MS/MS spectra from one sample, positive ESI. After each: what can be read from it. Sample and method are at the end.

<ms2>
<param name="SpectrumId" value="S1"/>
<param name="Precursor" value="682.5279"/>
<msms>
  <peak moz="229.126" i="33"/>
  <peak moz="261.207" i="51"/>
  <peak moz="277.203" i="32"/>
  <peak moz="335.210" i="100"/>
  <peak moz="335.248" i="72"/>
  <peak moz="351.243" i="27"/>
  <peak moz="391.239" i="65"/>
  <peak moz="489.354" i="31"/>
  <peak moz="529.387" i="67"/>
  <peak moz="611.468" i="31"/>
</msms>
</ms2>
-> Unassigned. It comes off at 6.2 min.

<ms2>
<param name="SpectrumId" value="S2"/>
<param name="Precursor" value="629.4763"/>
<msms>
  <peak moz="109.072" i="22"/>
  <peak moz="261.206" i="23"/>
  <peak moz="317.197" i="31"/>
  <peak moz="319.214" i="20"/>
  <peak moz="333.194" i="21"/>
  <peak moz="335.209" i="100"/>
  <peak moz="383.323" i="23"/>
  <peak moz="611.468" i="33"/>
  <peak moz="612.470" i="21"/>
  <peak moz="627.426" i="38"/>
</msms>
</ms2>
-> No annotation. It comes off at 6.2 min.

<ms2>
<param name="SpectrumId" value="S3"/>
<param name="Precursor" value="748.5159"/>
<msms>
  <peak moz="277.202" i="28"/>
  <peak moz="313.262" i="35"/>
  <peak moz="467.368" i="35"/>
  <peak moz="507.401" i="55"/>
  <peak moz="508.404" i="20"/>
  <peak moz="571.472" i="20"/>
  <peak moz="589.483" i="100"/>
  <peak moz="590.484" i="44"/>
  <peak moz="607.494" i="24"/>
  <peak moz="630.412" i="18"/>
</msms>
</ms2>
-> Mass differences fit C2H8NO4P to 607.494. It comes off at 6.3 min.

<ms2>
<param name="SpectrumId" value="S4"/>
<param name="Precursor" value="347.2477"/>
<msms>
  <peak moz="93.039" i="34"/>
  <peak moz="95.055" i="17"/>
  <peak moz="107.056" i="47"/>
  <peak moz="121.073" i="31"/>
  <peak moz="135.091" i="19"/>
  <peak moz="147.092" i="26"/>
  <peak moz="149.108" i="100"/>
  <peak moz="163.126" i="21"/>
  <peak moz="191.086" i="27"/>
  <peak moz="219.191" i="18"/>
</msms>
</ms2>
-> By mass alone: 135.091 C8H11N2+. It comes off at 6.3 min.

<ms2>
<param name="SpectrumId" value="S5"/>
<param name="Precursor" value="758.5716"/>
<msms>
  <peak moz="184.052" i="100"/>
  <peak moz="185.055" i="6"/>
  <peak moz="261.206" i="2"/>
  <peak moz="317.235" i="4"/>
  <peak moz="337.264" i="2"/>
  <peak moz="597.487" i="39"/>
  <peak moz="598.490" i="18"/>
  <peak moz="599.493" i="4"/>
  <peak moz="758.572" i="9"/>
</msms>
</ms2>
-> Ion formula probably C42H81NO8P+. Class: Glycerophospholipids. It comes off at 6.4 min.

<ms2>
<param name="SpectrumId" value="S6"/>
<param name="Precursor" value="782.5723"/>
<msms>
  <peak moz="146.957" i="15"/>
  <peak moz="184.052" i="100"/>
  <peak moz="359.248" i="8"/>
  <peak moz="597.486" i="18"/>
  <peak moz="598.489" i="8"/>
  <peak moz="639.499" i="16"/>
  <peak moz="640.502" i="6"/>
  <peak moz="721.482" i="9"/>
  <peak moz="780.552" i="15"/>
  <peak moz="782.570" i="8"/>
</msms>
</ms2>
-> Ion formula probably C44H81NO8P+. It comes off at 6.4 min.

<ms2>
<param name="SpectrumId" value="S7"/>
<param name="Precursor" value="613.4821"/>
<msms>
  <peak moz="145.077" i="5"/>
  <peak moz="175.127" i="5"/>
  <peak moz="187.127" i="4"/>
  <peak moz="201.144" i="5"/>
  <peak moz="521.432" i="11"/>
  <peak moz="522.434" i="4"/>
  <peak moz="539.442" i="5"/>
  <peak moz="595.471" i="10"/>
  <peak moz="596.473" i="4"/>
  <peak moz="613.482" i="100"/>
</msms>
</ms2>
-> Mass differences fit H2O to 595.471. It comes off at 6.5 min.

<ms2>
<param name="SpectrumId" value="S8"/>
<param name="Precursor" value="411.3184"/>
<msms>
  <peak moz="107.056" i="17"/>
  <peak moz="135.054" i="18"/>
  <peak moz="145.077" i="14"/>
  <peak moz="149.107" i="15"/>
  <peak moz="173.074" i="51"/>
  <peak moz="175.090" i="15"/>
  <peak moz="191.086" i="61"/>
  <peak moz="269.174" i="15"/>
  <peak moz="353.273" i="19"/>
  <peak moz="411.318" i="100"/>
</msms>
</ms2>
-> By mass alone: 149.107 C9H13N2+. It comes off at 6.5 min.

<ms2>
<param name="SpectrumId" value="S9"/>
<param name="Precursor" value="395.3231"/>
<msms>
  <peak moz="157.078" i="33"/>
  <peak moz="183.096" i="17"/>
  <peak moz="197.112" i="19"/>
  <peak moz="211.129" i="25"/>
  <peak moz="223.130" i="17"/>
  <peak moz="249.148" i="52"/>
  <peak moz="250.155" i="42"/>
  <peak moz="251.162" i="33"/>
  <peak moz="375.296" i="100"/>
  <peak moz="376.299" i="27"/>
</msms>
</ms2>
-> Unknown. It comes off at 6.5 min.

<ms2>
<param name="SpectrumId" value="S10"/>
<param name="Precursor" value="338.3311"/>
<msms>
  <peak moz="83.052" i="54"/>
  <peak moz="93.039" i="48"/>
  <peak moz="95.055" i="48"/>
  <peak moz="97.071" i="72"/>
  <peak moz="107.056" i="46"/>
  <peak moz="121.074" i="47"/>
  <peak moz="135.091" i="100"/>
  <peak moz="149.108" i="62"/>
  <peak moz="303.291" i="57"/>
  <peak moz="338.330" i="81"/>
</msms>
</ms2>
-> By mass alone: 135.091 C8H11N2+. It comes off at 6.8 min.

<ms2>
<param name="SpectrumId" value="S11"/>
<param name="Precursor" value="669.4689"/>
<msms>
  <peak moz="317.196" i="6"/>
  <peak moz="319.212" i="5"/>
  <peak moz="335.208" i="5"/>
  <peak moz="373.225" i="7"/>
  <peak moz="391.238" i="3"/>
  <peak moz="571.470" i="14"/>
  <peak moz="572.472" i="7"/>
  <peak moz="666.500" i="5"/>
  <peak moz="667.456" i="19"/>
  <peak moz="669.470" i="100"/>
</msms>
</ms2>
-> Not annotated. It comes off at 6.8 min.

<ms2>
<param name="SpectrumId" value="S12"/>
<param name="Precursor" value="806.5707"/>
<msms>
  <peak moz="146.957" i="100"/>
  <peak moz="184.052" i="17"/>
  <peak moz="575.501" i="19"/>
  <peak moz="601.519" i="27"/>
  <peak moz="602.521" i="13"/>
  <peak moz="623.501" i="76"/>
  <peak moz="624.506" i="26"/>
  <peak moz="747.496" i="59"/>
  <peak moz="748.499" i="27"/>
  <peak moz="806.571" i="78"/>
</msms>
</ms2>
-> Ion formula probably C46H81NO8P+. It comes off at 6.8 min.
Peaks:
806.571 = C46H81NO8P+ (precursor)
747.496 = C43H72O8P+ loss of C3H9N
601.519 = C39H69O4+
575.501 = C37H67O4+

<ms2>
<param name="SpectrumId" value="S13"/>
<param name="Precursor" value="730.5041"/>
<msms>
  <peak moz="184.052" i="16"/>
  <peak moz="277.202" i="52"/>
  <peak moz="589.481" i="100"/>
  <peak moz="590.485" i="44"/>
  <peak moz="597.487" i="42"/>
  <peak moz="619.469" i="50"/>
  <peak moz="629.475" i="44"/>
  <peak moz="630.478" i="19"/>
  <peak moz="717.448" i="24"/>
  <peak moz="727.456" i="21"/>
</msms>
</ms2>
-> Probably PE 34:3;O, C39H72NO9P, as [M+H]+. It comes off at 6.9 min.
Peaks:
619.469 = C34H68O7P+
589.481 = C37H65O5+
277.202 = C14H29O5+

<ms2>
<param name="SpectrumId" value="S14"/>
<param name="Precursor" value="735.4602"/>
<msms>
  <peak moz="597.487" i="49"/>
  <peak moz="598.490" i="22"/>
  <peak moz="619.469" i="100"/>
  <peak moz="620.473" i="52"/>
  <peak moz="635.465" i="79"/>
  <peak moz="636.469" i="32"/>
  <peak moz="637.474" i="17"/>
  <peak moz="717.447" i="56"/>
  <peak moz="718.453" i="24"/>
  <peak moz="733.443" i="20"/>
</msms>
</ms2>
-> Ion formula probably C39H69NaO9P+. A better scan would help confirm this. It comes off at 7.0 min.
Peaks:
717.447 = C39H67NaO8P+ loss of H2O
597.487 = C37H66NaO4+

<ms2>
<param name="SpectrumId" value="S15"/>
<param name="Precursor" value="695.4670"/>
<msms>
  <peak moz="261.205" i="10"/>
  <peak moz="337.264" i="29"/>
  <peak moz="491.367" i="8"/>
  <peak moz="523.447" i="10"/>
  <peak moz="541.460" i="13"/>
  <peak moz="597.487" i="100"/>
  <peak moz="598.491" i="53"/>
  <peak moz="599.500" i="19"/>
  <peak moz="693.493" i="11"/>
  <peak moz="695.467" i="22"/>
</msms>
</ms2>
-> Ion formula probably C39H68O8P+. It comes off at 7.0 min.
Peaks:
695.467 = C39H68O8P+ (precursor)
599.500 = C39H67O4+ loss of HO4P
597.487 = C39H65O4+ loss of H3PO4
541.460 = C36H61O3+
491.367 = C30H52O3P+
261.205 = C14H29O4+

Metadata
Source: Clitocybe nuda
Mass spectrometer: impact HD
Study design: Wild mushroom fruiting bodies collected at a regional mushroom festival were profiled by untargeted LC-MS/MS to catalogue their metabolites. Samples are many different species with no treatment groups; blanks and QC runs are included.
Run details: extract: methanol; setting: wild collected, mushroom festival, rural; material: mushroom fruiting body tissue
Data set: Mount Pisgah Mushrooms 2019 Samples
Tags: Mushrooms, Mount Pisgah
Accession: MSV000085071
